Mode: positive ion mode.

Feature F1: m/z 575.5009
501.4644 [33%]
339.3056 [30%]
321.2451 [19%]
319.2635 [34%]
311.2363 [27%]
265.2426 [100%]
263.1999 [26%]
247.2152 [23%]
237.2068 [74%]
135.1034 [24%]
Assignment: Best ion formula, uncertain: C37H67O4+. This scan alone may not settle the call. RT = 1654 s

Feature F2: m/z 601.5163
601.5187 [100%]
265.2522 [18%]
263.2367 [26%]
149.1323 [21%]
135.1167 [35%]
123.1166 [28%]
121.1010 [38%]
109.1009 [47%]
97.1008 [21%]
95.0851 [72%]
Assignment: Best ion formula, uncertain: C39H69O4+. RT = 1656 s.
Assigned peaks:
  601.5187 C39H69O4+ (precursor)
  265.2522 C18H33O+
  263.2367 C18H31O+
  149.1323 C11H17+
  135.1167 C10H15+
  123.1166 C9H15+
  121.1010 C9H13+
  109.1009 C8H13+
  97.1008 C7H13+
  95.0851 C7H11+

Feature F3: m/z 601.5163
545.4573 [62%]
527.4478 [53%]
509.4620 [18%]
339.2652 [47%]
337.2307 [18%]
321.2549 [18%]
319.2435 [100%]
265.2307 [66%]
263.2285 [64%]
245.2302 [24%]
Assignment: Best ion formula, uncertain: C39H69O4+. RT = 1656 s

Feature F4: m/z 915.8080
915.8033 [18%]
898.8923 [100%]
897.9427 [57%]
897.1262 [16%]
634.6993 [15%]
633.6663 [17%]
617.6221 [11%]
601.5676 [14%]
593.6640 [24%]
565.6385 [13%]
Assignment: Best ion formula, uncertain: C57H107N2O6+. This ion alone may not settle the call. Some main peaks are unassigned, so the spectrum may be mixed. RT = 1656 s

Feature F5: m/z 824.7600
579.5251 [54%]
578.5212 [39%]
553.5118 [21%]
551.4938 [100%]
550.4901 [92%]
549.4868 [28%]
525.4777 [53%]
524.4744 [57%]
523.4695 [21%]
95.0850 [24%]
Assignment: Best ion formula, uncertain: C51H100NO6+. What was isolated is the M+2 isotope of that ion. RT = 1656 s

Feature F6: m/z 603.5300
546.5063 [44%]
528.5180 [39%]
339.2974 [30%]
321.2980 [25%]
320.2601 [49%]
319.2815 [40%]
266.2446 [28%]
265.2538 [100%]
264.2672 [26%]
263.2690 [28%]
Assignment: The ion is C39H71O4+. This scan alone may not settle the call. RT = 1658 s

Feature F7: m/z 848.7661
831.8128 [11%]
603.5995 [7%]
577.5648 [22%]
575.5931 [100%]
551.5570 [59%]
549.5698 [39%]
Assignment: The ion is C53H102NO6+. This scan alone may not settle the call. RT = 1660 s

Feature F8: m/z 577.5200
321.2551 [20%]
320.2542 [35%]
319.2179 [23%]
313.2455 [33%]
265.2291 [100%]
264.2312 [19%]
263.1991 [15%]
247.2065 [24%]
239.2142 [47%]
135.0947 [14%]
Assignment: The ion is C37H69O4+. This scan alone may not settle the call. RT = 1660 s

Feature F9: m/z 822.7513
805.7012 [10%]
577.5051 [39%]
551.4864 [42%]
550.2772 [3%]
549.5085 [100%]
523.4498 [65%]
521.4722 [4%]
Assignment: Best ion formula, uncertain: C51H100NO6+. Class: Glycerolipids. RT = 1662 s.
Assigned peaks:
  577.5051 C36H67NO4+•

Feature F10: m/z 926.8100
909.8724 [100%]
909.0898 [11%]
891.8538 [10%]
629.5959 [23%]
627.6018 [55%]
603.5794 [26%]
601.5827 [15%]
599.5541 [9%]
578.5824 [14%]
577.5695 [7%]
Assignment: The ion is C59H108NO6+. This scan alone may not settle the call. RT = 1662 s

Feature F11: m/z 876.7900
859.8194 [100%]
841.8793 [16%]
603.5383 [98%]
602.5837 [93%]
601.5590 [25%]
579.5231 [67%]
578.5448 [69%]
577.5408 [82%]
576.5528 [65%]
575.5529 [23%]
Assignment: Best ion formula, uncertain: C55H104NO6+. What was isolated is the M+2 isotope of that ion. RT = 1664 s

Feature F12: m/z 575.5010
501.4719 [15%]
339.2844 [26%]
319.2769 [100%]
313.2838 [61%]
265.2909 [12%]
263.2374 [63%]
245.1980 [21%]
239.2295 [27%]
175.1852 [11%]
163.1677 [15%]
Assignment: Best ion formula, uncertain: C37H67O4+. Some main peaks are unassigned, so the spectrum may be mixed. RT = 1664 s

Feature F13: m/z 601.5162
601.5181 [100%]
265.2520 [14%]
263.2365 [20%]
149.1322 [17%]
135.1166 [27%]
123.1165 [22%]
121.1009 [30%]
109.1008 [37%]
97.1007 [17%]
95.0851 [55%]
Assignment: Best ion formula, uncertain: C39H69O4+. RT = 1666 s.
Assigned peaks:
  601.5181 C39H69O4+ (precursor)
  265.2520 C18H33O+
  263.2365 C18H31O+
  149.1322 C11H17+
  135.1166 C10H15+
  123.1165 C9H15+
  121.1009 C9H13+
  109.1008 C8H13+
  97.1007 C7H13+
  95.0851 C7H11+

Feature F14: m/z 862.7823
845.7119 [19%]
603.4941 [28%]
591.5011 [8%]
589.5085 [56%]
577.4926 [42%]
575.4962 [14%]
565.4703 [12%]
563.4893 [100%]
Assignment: The ion is C54H104NO6+. RT = 1668 s

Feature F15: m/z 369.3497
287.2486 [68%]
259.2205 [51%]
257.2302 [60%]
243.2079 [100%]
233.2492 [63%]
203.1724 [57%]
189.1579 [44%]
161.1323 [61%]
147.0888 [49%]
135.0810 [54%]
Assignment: Best ion formula, uncertain: C27H45+. This scan alone may not settle the call. Some main peaks are unassigned, so the spectrum may be mixed. RT = 1668 s

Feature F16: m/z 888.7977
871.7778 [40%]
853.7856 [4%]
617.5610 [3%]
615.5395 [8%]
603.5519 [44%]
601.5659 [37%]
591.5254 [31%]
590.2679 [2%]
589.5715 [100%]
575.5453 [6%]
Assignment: Best ion formula, uncertain: C56H106NO6+. RT = 1668 s

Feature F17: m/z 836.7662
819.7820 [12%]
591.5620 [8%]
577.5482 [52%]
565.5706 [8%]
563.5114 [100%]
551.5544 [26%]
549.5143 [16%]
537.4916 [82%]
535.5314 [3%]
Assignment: Best ion formula, uncertain: C52H102NO6+. This scan alone may not settle the call. RT = 1670 s

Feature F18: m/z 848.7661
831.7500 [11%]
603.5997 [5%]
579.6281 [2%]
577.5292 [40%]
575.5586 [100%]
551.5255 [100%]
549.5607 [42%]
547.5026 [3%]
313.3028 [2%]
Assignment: Best ion formula, uncertain: C53H102NO6+. RT = 1670 s

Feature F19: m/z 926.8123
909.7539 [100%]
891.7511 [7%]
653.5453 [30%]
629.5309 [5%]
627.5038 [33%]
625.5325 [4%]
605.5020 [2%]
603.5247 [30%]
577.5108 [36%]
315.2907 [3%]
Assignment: Best ion formula, uncertain: C59H108NO6+. RT = 1672 s

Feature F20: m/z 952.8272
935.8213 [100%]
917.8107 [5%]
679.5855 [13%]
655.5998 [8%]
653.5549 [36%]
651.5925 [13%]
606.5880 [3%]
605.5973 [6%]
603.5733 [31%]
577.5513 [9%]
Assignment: Best ion formula, uncertain: C61H110NO6+. This scan alone may not settle the call. RT = 1672 s

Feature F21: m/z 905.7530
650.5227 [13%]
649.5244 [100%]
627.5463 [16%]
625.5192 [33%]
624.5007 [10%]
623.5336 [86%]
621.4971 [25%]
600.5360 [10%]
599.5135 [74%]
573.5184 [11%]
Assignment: The ion is C57H102NaO6+. Class: Glycerolipids. This scan alone may not settle the call. RT = 1675 s.
Assigned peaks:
  650.5227 C41H71NaO4+•
  627.5463 C43H72NaO+
  625.5192 C41H69O4+
  623.5336 C40H72NaO3+
  599.5135 C41H68NaO+
  573.5184 C36H70NaO3+

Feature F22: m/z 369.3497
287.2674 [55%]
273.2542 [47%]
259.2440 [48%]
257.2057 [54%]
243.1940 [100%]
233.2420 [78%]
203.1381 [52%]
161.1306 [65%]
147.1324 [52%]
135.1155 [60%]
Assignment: Best ion formula, uncertain: C27H45+. This scan alone may not settle the call. Some main peaks are unassigned, so the spectrum may be mixed. RT = 1678 s

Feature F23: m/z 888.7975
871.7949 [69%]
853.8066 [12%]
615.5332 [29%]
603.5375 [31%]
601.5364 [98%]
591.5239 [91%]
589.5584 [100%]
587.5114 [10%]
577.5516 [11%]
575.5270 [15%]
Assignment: The ion is C56H106NO6+. RT = 1678 s

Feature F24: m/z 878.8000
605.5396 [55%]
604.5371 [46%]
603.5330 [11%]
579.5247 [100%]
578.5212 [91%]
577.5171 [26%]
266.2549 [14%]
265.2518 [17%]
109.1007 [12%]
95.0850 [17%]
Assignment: Fragments with one fitting formula: 109.1007 C8H13+, 95.0850 C7H11+. No formula scored well. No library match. RT = 1679 s

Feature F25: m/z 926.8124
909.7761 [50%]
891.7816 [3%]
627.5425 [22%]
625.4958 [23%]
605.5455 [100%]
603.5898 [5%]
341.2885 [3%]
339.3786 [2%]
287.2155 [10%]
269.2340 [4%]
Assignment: The ion is C59H108NO6+. RT = 1680 s

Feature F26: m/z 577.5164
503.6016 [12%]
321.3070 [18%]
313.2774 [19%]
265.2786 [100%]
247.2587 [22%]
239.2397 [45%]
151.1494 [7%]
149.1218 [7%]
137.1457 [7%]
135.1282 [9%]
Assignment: The ion is C37H69O4+. This scan alone may not settle the call. RT = 1681 s

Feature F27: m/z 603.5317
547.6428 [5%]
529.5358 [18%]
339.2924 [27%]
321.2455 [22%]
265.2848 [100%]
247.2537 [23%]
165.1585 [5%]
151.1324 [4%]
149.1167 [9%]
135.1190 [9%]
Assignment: The ion is C39H71O4+. This scan alone may not settle the call. RT = 1682 s

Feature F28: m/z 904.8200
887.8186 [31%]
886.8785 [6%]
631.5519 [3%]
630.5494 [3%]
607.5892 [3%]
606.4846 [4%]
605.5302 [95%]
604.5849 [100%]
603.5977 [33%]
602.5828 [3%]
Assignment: Best ion formula, uncertain: C57H108NO6+. What was isolated is the M+2 isotope of that ion. RT = 1682 s

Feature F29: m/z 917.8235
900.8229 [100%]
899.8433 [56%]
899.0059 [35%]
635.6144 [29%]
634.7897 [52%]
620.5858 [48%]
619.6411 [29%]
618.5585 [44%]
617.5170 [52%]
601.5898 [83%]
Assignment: Best ion formula, uncertain: C57H109N2O6+. This scan alone may not settle the call. RT = 1682 s

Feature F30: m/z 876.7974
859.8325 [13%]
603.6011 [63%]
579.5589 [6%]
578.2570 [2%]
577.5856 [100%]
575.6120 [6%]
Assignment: Best ion formula, uncertain: C55H106NO6+. This scan alone may not settle the call. Some main peaks are unassigned, so the spectrum may be mixed. RT = 1686 s

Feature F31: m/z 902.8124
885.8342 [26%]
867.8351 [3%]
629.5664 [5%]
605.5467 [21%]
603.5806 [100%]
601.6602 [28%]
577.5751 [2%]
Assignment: The ion is C57H108NO6+. This scan alone may not settle the call. RT = 1686 s

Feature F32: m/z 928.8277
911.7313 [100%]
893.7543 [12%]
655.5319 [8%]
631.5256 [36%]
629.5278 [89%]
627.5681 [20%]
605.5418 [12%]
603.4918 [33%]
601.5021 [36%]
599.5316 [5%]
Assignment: Best ion formula, uncertain: C59H110NO6+. Some main peaks are unassigned, so the spectrum may be mixed. RT = 1688 s

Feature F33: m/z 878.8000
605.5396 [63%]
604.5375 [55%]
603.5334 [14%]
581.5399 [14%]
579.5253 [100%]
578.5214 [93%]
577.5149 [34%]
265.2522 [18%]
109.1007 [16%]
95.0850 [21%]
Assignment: Fragments with one fitting formula: 109.1007 C8H13+, 95.0850 C7H11+. No formula scored well. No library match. RT = 1690 s

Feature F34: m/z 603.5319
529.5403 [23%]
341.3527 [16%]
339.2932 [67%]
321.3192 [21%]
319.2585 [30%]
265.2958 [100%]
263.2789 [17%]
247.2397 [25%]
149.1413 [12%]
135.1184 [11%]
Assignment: Best ion formula, uncertain: C39H71O4+. RT = 1692 s

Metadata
MS platform: LTQ Velos ETD
Study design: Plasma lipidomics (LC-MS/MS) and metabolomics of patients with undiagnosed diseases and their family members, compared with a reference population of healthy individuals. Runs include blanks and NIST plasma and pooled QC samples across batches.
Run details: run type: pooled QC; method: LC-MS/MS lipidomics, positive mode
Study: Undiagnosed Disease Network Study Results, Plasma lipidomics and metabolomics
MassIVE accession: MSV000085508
